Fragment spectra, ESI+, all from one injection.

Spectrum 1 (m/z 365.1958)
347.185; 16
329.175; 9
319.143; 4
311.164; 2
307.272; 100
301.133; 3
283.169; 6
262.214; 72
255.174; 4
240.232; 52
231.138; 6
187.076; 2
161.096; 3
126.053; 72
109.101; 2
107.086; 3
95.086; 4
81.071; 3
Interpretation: Ion formula probably C20H29O6+. This scan alone may not settle the call. It comes off at 510 s.

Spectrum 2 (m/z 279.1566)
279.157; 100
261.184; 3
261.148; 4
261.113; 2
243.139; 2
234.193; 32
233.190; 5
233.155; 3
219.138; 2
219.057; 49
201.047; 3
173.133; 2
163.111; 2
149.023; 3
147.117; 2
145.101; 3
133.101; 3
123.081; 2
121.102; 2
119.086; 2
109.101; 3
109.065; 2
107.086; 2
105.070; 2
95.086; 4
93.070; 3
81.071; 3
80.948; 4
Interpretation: Ion formula probably C14H24NaO4+. It comes off at 510 s.

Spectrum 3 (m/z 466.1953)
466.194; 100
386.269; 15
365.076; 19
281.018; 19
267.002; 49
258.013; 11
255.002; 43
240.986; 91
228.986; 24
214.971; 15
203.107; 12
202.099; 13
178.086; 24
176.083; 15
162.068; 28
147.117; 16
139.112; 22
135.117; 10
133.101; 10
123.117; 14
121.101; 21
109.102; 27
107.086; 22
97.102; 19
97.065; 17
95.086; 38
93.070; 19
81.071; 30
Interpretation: Ion formula probably C24H37BrNO3+. It comes off at 512 s.
Annotated peaks: 466.194 = precursor | 365.076 = C18H22BrO3+ | 281.018 = C13H14BrO2+ | 267.002 = C12H12BrO2+ | 258.013 = C10H13BrNO2+ | 255.002 = C11H12BrO2+ | 240.986 = C10H10BrO2+ | 228.986 = C9H10BrO2+ | 214.971 = C8H8BrO2+ | 203.107 = C13H15O2+ | 202.099 = C13H14O2+• | 178.086 = C10H12NO2+ | 176.083 = C11H12O2+• | 162.068 = C10H10O2+• | 147.117 = C11H15+ | 139.112 = C9H15O+ | 135.117 = C10H15+ | 133.101 = C10H13+ | 123.117 = C9H15+ | 121.101 = C9H13+ | 109.102 = C8H13+ | 107.086 = C8H11+ | 97.102 = C7H13+ | 97.065 = C6H9O+ | 95.086 = C7H11+ | 93.070 = C7H9+ | 81.071 = C6H9+

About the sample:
Source given for the study: environmental samples
MS platform: Q Exactive
Preparation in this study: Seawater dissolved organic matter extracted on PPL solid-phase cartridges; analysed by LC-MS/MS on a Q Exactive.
Extract: PPL solid phase extraction
Material: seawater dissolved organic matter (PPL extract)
Setting: coastal survey (MBHUI)
Study: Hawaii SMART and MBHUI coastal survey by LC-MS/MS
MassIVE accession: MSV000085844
